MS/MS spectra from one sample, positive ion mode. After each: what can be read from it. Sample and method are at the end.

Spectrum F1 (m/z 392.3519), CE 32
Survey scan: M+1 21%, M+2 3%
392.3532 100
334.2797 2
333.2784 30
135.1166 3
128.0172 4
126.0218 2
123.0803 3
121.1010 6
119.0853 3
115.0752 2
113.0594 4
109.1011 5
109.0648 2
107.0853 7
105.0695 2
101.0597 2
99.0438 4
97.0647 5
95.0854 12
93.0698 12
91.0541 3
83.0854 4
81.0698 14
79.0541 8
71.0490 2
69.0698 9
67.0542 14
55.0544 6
Neutral losses: C3H9N to 333.2784. Likely the lipid FA 20:3 ester of choline (C25H46NO2, [M]+). Confidence 0.71. Eluted at 5.0 min.

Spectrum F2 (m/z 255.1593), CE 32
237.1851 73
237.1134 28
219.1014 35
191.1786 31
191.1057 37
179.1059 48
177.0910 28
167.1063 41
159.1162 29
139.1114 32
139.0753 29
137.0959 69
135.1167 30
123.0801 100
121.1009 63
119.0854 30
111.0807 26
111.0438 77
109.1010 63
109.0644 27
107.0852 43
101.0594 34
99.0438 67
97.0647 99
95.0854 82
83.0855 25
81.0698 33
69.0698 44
Neutral losses: C6H10O4 to 109.1010. C14H23O4+; most likely C14H22O4 as [M+H]+. No structure assigned. Confidence 0.77. The spectrum may be mixed. Eluted at 5.0 min.

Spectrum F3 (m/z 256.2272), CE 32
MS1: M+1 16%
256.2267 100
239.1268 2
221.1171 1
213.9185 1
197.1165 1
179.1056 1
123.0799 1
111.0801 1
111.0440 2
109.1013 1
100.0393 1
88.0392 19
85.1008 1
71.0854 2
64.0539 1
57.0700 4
Tentatively 3-dodecyl-1,3-oxazolidin-2-one, CCCCCCCCCCCCN1CCOC1=O or a related isomer (C15H29NO2, [M+H]+). Class: Azolidines. Confidence 0.64. Eluted at 5.1 min.
Ranked candidates for C15H29NO2 [M+H]+: 3-dodecyl-1,3-oxazolidin-2-one, CCCCCCCCCCCCN1CCOC1=O 0.64 | other 0.36

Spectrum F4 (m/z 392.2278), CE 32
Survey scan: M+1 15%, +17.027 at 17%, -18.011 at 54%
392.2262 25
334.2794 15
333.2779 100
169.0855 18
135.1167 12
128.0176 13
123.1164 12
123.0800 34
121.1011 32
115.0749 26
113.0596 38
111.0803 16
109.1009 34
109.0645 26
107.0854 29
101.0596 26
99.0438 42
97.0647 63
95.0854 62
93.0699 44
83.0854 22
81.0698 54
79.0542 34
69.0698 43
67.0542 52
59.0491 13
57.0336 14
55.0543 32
C18H34NO8+; most likely C18H30O8 as [M+NH4]+. No structure assigned. Confidence 0.80. Eluted at 5.0 min.
Ranked candidates for C18H30O8 [M+NH4]+: 9-(8-carboxyoctanoylperoxy)-9-oxononanoic acid, O=C(O)CCCCCCCC(=O)OOC(=O)CCCCCCCC(=O)O 0.13 | other 0.87

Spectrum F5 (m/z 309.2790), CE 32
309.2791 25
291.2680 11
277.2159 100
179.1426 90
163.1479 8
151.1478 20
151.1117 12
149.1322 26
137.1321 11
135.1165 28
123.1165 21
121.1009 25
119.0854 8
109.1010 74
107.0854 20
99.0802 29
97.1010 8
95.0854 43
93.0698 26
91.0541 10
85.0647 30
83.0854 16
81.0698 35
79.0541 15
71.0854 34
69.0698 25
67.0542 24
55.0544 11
C20H37O2+; most likely C20H36O2 as [M+H]+. No structure assigned. Confidence 0.91. The spectrum may be mixed. Eluted at 5.1 min.

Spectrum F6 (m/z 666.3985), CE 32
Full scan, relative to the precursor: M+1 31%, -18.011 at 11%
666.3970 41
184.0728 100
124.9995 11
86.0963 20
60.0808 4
Likely the lipid PC 24:2;O3 (C32H60NO11P, [M+H]+). Confidence 0.80. Eluted at 5.1 min.

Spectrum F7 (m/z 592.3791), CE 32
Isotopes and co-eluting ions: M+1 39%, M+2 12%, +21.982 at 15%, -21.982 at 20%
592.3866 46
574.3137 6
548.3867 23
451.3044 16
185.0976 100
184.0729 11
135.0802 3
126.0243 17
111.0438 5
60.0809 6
Neutral losses: CO2 to 548.3867. Fragments with one fitting formula: 60.0809 C3H10N+. Eluted at 5.0 min.

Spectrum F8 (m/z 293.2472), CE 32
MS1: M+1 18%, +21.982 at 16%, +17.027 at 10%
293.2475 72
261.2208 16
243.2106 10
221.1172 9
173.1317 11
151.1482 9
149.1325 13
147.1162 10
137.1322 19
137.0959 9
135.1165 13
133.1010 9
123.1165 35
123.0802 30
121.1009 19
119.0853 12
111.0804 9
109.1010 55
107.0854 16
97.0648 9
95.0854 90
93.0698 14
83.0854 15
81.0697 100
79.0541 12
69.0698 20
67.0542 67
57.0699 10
Neutral losses: CH4O to 261.2208. Tentatively the lipid FA 18:3 methyl ester (C19H32O2, [M+H]+). Confidence 0.58. Eluted at 5.0 min.

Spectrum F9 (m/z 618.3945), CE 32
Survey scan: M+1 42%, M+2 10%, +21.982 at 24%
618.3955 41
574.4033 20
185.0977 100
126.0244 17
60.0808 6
Neutral losses: CO2 to 574.4033. Fragments with one fitting formula: 60.0808 C3H10N+. Eluted at 5.2 min.

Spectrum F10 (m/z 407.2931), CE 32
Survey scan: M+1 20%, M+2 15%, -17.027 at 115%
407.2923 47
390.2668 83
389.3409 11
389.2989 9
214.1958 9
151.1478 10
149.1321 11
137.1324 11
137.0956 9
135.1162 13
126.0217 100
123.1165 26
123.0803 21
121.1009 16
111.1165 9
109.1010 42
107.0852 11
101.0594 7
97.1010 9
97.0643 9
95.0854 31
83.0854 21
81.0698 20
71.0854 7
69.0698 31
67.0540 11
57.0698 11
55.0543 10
The ion is C23H44KO3+. Another ion of the same compound would help confirm this. Confidence 0.97. Eluted at 5.0 min.

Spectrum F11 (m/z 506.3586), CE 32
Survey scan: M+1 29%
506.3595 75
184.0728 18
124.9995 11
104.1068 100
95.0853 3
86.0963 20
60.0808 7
C26H53NO6P+; most likely C26H52NO6P as [M+H]+. No structure assigned. Class: Glycerophospholipids. Confidence 0.91. Eluted at 5.0 min.

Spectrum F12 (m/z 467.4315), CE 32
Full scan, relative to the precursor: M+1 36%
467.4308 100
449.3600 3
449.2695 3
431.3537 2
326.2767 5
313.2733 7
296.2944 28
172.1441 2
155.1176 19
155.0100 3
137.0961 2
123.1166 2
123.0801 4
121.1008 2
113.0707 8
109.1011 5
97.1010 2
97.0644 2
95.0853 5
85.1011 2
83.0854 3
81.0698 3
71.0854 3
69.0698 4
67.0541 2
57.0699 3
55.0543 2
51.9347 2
Fragments with one fitting formula: 113.0707 C5H9N2O+, 109.1011 C8H13+, 95.0853 C7H11+. Eluted at 5.0 min.

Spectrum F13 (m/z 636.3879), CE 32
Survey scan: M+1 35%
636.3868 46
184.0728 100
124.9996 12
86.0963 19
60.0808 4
Ion formula probably C31H59NO10P+. Eluted at 5.1 min.

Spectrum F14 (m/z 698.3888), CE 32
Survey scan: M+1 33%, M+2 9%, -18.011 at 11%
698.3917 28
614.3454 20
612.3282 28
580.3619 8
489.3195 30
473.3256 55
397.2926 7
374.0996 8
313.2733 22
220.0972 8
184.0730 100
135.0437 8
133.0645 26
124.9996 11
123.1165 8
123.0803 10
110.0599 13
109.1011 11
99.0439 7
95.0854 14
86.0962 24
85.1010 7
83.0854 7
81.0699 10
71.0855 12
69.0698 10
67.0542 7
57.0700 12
Fragments with one fitting formula: 95.0854 C7H11+, 86.0962 C5H12N+, 71.0855 C5H11+. Formula candidates: C32H61NO13P+, score 0.46; C37H57NNaO10+, score 0.14; C39H56NO10+, score 0.11. Eluted at 5.2 min.

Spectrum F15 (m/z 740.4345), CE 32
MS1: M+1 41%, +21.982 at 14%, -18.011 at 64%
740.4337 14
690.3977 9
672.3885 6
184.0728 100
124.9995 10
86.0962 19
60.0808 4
Fragments with one fitting formula: 86.0962 C5H12N+. Formula candidates: C35H67NO13P+, score 0.74. The first would be C35H66NO13P as [M+H]+. Eluted at 5.0 min.

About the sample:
Organism: Mus musculus
Mass spectrometer: Thermo Q Exactive HF hybrid Orbitrap
Medium: standard chow diet
Material: liver
Dataset: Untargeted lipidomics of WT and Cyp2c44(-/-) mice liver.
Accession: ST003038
